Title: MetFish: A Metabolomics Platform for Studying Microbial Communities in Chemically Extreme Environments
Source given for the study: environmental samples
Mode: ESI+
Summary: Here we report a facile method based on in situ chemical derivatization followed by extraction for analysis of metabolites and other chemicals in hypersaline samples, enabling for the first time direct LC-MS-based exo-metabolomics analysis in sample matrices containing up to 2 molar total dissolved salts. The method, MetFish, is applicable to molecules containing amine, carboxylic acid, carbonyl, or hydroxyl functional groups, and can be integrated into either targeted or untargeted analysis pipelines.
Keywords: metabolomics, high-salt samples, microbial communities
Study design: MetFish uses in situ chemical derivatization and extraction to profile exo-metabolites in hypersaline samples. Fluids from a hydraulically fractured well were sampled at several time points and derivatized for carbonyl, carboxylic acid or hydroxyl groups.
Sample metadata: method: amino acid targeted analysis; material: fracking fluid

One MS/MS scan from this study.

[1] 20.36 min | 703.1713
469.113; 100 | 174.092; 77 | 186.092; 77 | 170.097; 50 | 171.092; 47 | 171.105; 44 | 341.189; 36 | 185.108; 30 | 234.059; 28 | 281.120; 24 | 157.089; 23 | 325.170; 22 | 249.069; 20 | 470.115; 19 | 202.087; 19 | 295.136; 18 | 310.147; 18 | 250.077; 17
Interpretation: No confident match or formula.
